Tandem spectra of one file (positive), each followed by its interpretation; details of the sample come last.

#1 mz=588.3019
strong (>30%): 166.086 [C9H12NO2+] 169.134 [C9H17N2O+] 197.129 [C10H17N2O2+] 263.139 [C14H19N2O3+] 326.171 [C15H24N3O5+]
medium (5-30%): 120.081 [C8H10N+] 181.097 [C9H13N2O2+] 209.092 [C10H13N2O3+] 374.171 [C19H24N3O5+] 588.302 [C29H42N5O8+ precursor]
Result: Likely CC(C)C(NC(=O)C1CCCN1)C(=O)NC(CCC(=O)O)C(=O)N1CCCC1C(=O)NC(Cc1ccccc1)C(=O)O or a close isomer (C29H41N5O8, [M+H]+). Likely class: Polypeptides. It comes off at 2.5 min.
Chance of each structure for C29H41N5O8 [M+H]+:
  CC(C)C(NC(=O)C1CCCN1)C(=O)NC(CCC(=O)O)C(=O)N1CCCC1C(=O)NC(Cc1ccccc1)C(=O)O, p=0.79
  something else, p=0.21

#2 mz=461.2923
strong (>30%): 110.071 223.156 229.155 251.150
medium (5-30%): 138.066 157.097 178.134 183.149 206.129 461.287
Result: Low-mass fragments fit 157.097 C7H13N2O2+, 138.066 C6H8N3O+, 110.071 C5H8N3+. Commonly read as 110.071 (histidine immonium), though other structures fit. It comes off at 2.4 min.

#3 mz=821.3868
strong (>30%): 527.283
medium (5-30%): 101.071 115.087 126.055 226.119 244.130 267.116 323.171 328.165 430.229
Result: Low-mass fragments fit 126.055 C6H8NO2+, 115.087 C5H11N2O+, 101.071 C4H9N2O+. It comes off at 2.5 min.

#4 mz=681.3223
strong (>30%): 681.323 [C32H46N6NaO9+ precursor]
medium (5-30%): 308.158 [C13H23N3NaO4+] 409.222 455.227 552.280 [C27H39N5NaO6+]
weak (<5%): 285.122 [C14H18N2NaO3+] 437.217 511.216 635.319 [C31H44N6NaO7+ (CH2O2 lost)] 663.313 [C32H44N6NaO8+ (H2O lost)]
Result: [M+Na]+ of C32H46N6O9; a weak lead is CC(NC(=O)C(N)C(C)C)C(=O)N1CCCC1C(=O)NC(Cc1ccccc1)C(=O)N1CCCC1C(=O)NC(CCC(=O)O)C(=O)O or something close to it. It comes off at 2.4 min.
Chance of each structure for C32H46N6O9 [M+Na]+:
  CC(NC(=O)C(N)C(C)C)C(=O)N1CCCC1C(=O)NC(Cc1ccccc1)C(=O)N1CCCC1C(=O)NC(CCC(=O)O)C(=O)O, p=0.35
  something else, p=0.65

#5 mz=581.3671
strong (>30%): 169.134 [C9H17N2O+] 197.128 [C10H17N2O2+] 215.139 [C10H19N2O3+] 581.367 [C28H49N6O7+ precursor]
medium (5-30%): 127.087 [C6H11N2O+] 155.082 [C7H11N2O2+] 272.161 [C12H22N3O4+] 310.213 [C16H28N3O3+] 367.234 [C18H31N4O4+] 385.245 [C18H33N4O5+]
Result: [M+H]+ of C28H48N6O7; a weak lead is CC(C)CC(NC(=O)C(NC(=O)C1CCCN1)C(C)C)C(=O)NCC(=O)N1CCCC1C(=O)NC(C(=O)O)C(C)C or something close to it. Likely class: Polypeptides. It comes off at 2.5 min.
Chance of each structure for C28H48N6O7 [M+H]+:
  CC(C)CC(NC(=O)C(NC(=O)C1CCCN1)C(C)C)C(=O)NCC(=O)N1CCCC1C(=O)NC(C(=O)O)C(C)C, p=0.42
  something else, p=0.58

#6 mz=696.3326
strong (>30%): 696.333 [C32H47N7NaO9+ precursor]
medium (5-30%): 86.097 [C5H12N+] 464.229 510.230 597.265
weak (<5%): 84.081 [C5H10N+] 120.081 [C8H10N+] 129.102 [C6H13N2O+] 382.174 551.257 [C26H36N6NaO6+]
Result: [M+Na]+ of C32H47N7O9; a weak lead is CC(C)C(NC(=O)C(CO)NC(=O)C(CCC(N)=O)NC(=O)C1CCCN1C(=O)C1CCCN1C(=O)C(N)Cc1ccccc1)C(=O)O or something close to it. This scan alone may not settle the call. It comes off at 2.5 min.
Chance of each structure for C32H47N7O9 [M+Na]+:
  CC(C)C(NC(=O)C(CO)NC(=O)C(CCC(N)=O)NC(=O)C1CCCN1C(=O)C1CCCN1C(=O)C(N)Cc1ccccc1)C(=O)O, p=0.58
  something else, p=0.42

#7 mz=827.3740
strong (>30%): 827.373 [C37H56N8NaO10S+ precursor]
medium (5-30%): 229.155 [C11H21N2O3+] 595.269 641.271 728.307
weak (<5%): 513.211 596.252 666.310 682.297 710.301
Result: C37H56N8NaO10S+; most likely C37H56N8O10S as [M+Na]+. No structure assigned. This ion alone may not settle the call. It comes off at 2.3 min.

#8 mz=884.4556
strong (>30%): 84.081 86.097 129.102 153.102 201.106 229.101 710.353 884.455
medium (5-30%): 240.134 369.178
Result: Low-mass fragments fit 153.102 C8H13N2O+, 129.102 C6H13N2O+, 86.097 C5H12N+, 84.081 C5H10N+. Commonly read as 86.097 (leucine or isoleucine immonium), 84.081 (lysine or pipecolate immonium), though other structures fit. It comes off at 2.5 min.

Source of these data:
The study covers: Pseudomonas, Bacillus
Instrument: Q Exactive
Study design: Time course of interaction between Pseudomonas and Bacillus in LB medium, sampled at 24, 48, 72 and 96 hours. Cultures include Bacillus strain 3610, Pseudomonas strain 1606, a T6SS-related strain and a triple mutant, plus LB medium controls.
This injection: strain: 3610; time: 24 hours; medium: LB
Dataset: Pseud Bac timecourse
MassIVE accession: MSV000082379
